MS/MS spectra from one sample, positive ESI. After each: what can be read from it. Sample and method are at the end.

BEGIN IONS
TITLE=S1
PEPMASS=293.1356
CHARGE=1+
81.070 11 C6H9+
93.070 10 C7H9+
95.085 9 C7H11+ (loss of C7H11NaO5)
100.076 21
128.107 14
160.973 19
233.115 51 C12H18NaO3+ (loss of C2H4O2)
257.968 22
275.977 9
293.135 100 precursor
END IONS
Ion formula probably C14H22NaO5+. Estimated probability 0.80. Elutes at 4.3 min.
Structure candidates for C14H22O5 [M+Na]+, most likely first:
- CC(=O)OCC1C2(C)CCC(O2)C1(C)COC(C)=O, p=0.14
- CC(=O)OC1OC2(C)CCC3C(C)CCCC13OO2, p=0.07
- not listed, p=0.79

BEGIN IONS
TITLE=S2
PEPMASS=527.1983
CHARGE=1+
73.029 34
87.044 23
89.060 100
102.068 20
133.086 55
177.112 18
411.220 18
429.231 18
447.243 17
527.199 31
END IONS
Neutral losses: SO3 to 447.243. By mass alone: 89.060 C4H9O2+, 87.044 C4H7O2+, 73.029 C3H5O2+. Possible markers: 89.060 (polyethylene glycol unit). Formula: undetermined. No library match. Elutes at 4.4 min.

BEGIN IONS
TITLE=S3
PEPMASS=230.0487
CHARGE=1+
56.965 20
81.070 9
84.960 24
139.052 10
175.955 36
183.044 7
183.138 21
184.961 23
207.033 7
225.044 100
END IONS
Likely inorganic or metal-containing ion. Estimated probability 0.80. Elutes at 4.2 min.

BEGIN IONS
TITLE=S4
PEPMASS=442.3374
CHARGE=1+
57.034 7 C3H5O+
59.050 100 C3H7O+
115.075 2
117.091 39 C6H13O2+
175.133 14 C9H19O3+
233.175 4 C12H25O4+
425.311 3
END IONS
[M+NH4]+ of C21H44O8, probably PPG (7), CC(O)COC(C)COC(C)COC(C)COC(C)COC(C)COC(C)CO. Likely class: Organooxygen compounds. Estimated probability 0.86. Elutes at 4.2 min.
Structure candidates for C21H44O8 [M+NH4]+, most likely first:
- PPG (7), CC(O)COC(C)COC(C)COC(C)COC(C)COC(C)COC(C)CO, p=0.86
- CC(O)COCC(C)OCC(C)OCC(C)OCC(C)OCC(C)OCC(C)O, p=0.03
- not listed, p=0.11

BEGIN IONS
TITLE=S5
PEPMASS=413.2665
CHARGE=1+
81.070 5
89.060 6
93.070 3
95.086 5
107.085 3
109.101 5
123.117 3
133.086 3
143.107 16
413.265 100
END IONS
By mass alone: 143.107 C8H15O2+, 123.117 C9H15+, 109.101 C8H13+, 107.085 C8H11+, 95.086 C7H11+, 93.070 C7H9+, 89.060 C4H9O2+, 81.070 C6H9+. Possible markers: 89.060 (polyethylene glycol unit). Formula: undetermined. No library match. Elutes at 4.4 min.

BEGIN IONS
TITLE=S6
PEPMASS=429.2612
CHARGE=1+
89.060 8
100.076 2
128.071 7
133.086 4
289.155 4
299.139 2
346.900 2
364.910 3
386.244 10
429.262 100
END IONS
Ion formula C24H38NaO5+; adduct and structure open. This ion alone may not settle the call. Elutes at 4.2 min.

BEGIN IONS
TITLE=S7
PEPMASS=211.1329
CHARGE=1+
69.070 40 C5H9+ (loss of C7H10O3)
81.070 49 C6H9+ (loss of C6H10O3)
84.960 67
93.070 99 C7H9+ (loss of C5H10O3)
95.049 52 C6H7O+ (loss of C6H12O2)
107.086 44 C8H11+ (loss of C4H8O3)
109.101 38 C8H13+ (loss of C4H6O3)
151.112 100 C10H15O+ (loss of C2H4O2)
175.956 74
184.961 45
END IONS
C12H19O3+; most likely C12H18O3 as [M+H]+. No structure assigned. Estimated probability 0.89. Elutes at 4.4 min.

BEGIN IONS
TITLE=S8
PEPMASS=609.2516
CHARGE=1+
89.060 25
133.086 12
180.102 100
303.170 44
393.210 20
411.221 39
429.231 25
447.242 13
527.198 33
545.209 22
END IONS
By mass alone: 89.060 C4H9O2+. Possible markers: 89.060 (polyethylene glycol unit). Candidate ion formulas, none certain: C25H41N2O15+ 0.09. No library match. Elutes at 4.3 min.

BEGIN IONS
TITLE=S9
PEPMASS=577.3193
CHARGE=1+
73.029 16 C3H5O2+
73.065 9 C4H9O+
80.054 10
87.044 19 C4H7O2+
89.060 77 C4H9O2+
115.075 8 C6H11O2+
117.091 9 C6H13O2+
133.086 43
177.112 16 C8H17O4+
577.320 100 precursor
END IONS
Tentatively O=C(CCCCCCCCC(=O)OCCOCCOCCOCCO)OCCOCCOCCOCCO (C26H50O12, [M+Na]+). This ion alone may not settle the call. Estimated probability 0.61. Elutes at 4.3 min.

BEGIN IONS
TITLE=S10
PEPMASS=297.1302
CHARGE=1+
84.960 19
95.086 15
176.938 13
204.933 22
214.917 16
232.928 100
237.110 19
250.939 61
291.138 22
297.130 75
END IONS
Ion formula probably C13H22NaO6+. This scan alone may not settle the call. Much of the strong signal is not assigned to this ion. Elutes at 4.4 min.

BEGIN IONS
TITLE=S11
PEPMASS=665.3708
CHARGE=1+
73.029 27 C3H5O2+
73.065 10 C4H9O+
80.055 12
87.044 25 C4H7O2+
89.060 100 C4H9O2+
102.067 15
133.086 57
177.112 21 C8H17O4+
188.103 9
665.371 90 precursor
END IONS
C30H58NaO14+; most likely C30H58O14 as [M+Na]+. No structure assigned. This ion alone may not settle the call. Estimated probability 0.90. Elutes at 4.4 min.

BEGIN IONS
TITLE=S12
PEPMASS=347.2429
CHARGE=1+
81.070 28 C6H9+
93.070 38 C7H9+
95.086 19 C7H11+
107.086 20 C8H11+
109.101 20 C8H13+
133.101 28
151.112 33 C10H15O+ (loss of C8H20O5)
211.133 27
275.200 72 C18H27O2+ (loss of H8O4)
293.211 100 C18H29O3+ (loss of 3 H2O)
END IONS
A weak lead: FA 18:1;O4, C18H34O6, [M+H]+. Estimated probability 0.56. Elutes at 4.3 min.

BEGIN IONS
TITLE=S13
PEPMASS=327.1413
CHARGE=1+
89.060 62 C4H9O2+
121.062 100 C6H10NaO+
123.042 54 C5H8NaO2+
133.086 30
137.057 66 C6H10NaO2+ (loss of C8H14O5)
164.081 34
197.078 58 C8H14NaO4+ (loss of C6H10O3)
215.128 21 C11H19O4+ (loss of C3H5NaO3)
225.043 12
327.141 36 precursor
END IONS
Ion formula probably C14H24NaO7+. This ion alone may not settle the call. Estimated probability 0.66. Elutes at 4.1 min.

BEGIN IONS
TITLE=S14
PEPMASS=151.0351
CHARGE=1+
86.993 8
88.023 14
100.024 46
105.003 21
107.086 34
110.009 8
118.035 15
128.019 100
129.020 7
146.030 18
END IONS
Likely magnesium adduct ion: MgC5H7N2O2+. Estimated probability 0.79. Elutes at 4.2 min.

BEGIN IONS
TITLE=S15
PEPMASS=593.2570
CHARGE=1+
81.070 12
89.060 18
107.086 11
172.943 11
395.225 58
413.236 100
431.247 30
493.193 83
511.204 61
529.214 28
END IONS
By mass alone: 107.086 C8H11+, 89.060 C4H9O2+, 81.070 C6H9+. Possible markers: 89.060 (polyethylene glycol unit). Formula: undetermined. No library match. Elutes at 4.4 min.

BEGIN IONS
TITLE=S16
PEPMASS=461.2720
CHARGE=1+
74.060 5
81.070 4 C6H9+
89.060 12 C4H9O2+
103.039 2
133.086 7
355.263 4
389.251 71 C18H38NaO7+ (loss of C3H4O2)
390.253 6
444.310 4
461.271 100 precursor
END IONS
C21H42NaO9+; most likely C21H42O9 as [M+Na]+. No structure assigned. This scan alone may not settle the call. Estimated probability 0.88. Elutes at 4.3 min.
Structure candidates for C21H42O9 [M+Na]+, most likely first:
- CCCCCCOCCOCCOCCOCCOCCOCCOCCC(=O)O, p=0.31
- CC(O)COC(C)COC(C)COC(C)COC(C)COC(C)COCCC(=O)O, p=0.14
- not listed, p=0.55

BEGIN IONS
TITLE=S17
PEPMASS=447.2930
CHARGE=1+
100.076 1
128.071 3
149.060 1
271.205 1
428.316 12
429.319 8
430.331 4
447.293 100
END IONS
Ion formula C21H44NaO8+; adduct and structure open. This ion alone may not settle the call. Elutes at 4.2 min.

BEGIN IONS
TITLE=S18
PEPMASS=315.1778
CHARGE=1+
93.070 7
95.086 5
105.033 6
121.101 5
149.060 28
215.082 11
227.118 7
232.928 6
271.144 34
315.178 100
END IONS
By mass alone: 121.101 C9H13+, 95.086 C7H11+, 93.070 C7H9+. Formula: undetermined. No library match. Elutes at 4.2 min.

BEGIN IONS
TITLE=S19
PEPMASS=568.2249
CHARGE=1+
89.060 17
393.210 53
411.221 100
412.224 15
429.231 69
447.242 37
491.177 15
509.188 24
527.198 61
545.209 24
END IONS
By mass alone: 89.060 C4H9O2+. Possible markers: 89.060 (polyethylene glycol unit). Formula: undetermined. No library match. Elutes at 4.3 min.

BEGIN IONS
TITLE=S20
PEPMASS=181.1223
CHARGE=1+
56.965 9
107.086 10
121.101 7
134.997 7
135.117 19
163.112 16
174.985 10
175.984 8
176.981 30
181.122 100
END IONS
Ion formula C11H17O2+; adduct and structure open. Elutes at 4.4 min.

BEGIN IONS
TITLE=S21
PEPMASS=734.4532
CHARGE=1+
87.044 5 C4H7O2+
89.060 34 C4H9O2+
97.101 6 C7H13+
125.096 7 C8H13O+
133.086 18
177.112 4 C8H17O4+
215.128 100 C11H19O4+
216.131 5
259.154 17 C13H23O5+
303.179 11 C15H27O6+
END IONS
C33H68NO16+; most likely C33H64O16 as [M+NH4]+. No structure assigned. Estimated probability 0.87. Elutes at 4.2 min.

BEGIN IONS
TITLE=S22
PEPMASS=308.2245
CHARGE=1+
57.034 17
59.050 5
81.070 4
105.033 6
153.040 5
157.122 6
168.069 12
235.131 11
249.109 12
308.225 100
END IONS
By mass alone: 81.070 C6H9+, 59.050 C3H7O+, 57.034 C3H5O+. Formula: undetermined. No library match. Elutes at 4.3 min.

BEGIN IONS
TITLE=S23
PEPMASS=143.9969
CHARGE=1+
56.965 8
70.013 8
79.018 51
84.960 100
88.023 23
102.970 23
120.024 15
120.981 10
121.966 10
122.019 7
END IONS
Likely inorganic or metal-containing ion. This scan alone may not settle the call. Estimated probability 0.78. Elutes at 4.1 min.

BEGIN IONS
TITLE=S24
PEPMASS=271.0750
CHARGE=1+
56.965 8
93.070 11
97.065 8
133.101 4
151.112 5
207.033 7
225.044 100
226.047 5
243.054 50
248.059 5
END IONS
Likely siloxane background ion. Estimated probability 0.95. Elutes at 4.2 min.

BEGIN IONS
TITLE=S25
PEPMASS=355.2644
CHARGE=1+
93.070 10 C7H9+
95.086 11 C7H11+
105.070 11 C8H9+
133.101 10
143.107 100 C8H15O2+
144.110 18
145.101 12 C11H13+
159.117 11 C12H15+ (loss of C12H20O2)
295.150 15
355.264 44 precursor
END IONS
Ion formula probably C24H35O2+. Estimated probability 0.80. Elutes at 4.3 min.

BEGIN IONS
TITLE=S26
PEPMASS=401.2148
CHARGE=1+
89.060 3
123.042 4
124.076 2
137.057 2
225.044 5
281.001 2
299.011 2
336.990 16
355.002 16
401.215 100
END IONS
Ion formula probably C16H29N6O6+. The call may need more than this one scan. Elutes at 4.1 min.

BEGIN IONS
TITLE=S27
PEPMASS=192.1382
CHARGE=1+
56.965 15
57.070 22 C4H9+ (loss of C8H9NO)
84.960 8
119.049 100 C8H7O+ (loss of C4H11N)
128.019 46
134.997 7
146.030 10
181.058 7
189.043 9
192.138 93 precursor
END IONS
Ion formula C12H18NO+; adduct and structure open. This scan alone may not settle the call. Estimated probability 0.98. Elutes at 4.4 min.

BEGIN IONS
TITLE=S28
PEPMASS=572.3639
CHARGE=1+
87.044 6 C4H7O2+
89.060 36 C4H9O2+
121.101 5 C9H13+
133.086 22
139.111 4 C9H15O+
177.112 4 C8H17O4+
229.144 100 C12H21O4+
230.147 5
273.169 12 C14H25O5+
317.196 8
END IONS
Tentatively O=C(CCCCCCCCC(=O)OCCOCCOCCOCCO)OCCOCCOCCOCCO (C26H50O12, [M+NH4]+). Estimated probability 0.66. Elutes at 4.3 min.
Structure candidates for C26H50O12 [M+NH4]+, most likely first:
- O=C(CCCCCCCCC(=O)OCCOCCOCCOCCO)OCCOCCOCCOCCO, p=0.66
- not listed, p=0.34

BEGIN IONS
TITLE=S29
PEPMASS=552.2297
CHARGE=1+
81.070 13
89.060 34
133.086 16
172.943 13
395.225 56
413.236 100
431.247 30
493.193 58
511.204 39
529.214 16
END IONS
By mass alone: 89.060 C4H9O2+, 81.070 C6H9+. Possible markers: 89.060 (polyethylene glycol unit). Formula: undetermined. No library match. Elutes at 4.4 min.

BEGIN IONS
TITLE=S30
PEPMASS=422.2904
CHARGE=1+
89.060 21
145.101 30 C11H13+
211.133 17 C12H19O3+
323.236 100 C23H31O+ (loss of CH9NO4)
351.232 34 C24H31O2+ (loss of H9NO3)
369.243 62 C24H33O3+ (loss of 2 H2O + NH3)
387.253 76 C24H35O4+ (loss of H2O + NH3)
388.256 11
405.268 22
422.296 28
END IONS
[M+NH4]+ of C24H36O5; a weak lead is 3a-7,12-diketo-cholanic-acid, CC(CCC(=O)O)C1CCC2C3C(=O)CC4CC(O)CCC4(C)C3CC(=O)C12C or something close to it. Likely class: Steroids and steroid derivatives. Estimated probability 0.55. Elutes at 4.2 min.
Structure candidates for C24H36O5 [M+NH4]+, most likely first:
- 3a-7,12-diketo-cholanic-acid, CC(CCC(=O)O)C1CCC2C3C(=O)CC4CC(O)CCC4(C)C3CC(=O)C12C, p=0.13
- 3alpha,11-Dihydroxy-12-oxo-5beta-chol-9(11)-en-24-oic Acid, CC(CCC(=O)O)C1CCC2C3CCC4CC(O)CCC4(C)C3=C(O)C(=O)C12C, p=0.04
- not listed, p=0.83

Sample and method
Species: Homo sapiens
MS platform: Q Exactive
Study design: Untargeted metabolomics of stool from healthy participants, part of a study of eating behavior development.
Run details: method: C18 RP-UHPLC, Q Exactive, positive mode; clinical group: healthy; extract: ethanol-water (9:1); material: stool
Dataset: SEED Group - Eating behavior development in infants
Tags: Metabolomics
